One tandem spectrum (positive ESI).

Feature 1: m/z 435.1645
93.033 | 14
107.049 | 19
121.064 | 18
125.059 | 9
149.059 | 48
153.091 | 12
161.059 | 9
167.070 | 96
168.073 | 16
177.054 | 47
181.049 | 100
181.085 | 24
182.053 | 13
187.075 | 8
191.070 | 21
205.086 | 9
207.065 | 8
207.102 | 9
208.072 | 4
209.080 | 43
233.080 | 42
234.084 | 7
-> Likely formula C22H26O9 ([M+H]+, ion C22H27O9+). Confidence 0.76. Elutes at 9.5 min.
Peaks:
  93.033 C6H5O+
  107.049 C7H7O+
  121.064 C8H9O+
  125.059 C7H9O2+
  149.059 C9H9O2+
  153.091 C9H13O2+
  161.059 C10H9O2+
  167.070 C9H11O3+
  177.054 C10H9O3+
  181.049 C9H9O4+
  181.085 C10H13O3+
  187.075 C12H11O2+
  191.070 C11H11O3+
  205.086 C12H13O3+
  207.065 C11H11O4+
  207.102 C12H15O3+
  209.080 C11H13O4+
  233.080 C13H13O4+

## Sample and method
Organisms in the study include: Aspergillaceae sp., Meruliaceae sp.
Mass spectrometer: Q Exactive Plus
Study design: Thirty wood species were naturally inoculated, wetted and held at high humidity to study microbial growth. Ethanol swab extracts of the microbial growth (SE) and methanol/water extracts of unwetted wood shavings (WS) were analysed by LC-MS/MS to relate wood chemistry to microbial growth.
Material: unwetted wood shavings
Extract: 50/50 methanol/water
Title: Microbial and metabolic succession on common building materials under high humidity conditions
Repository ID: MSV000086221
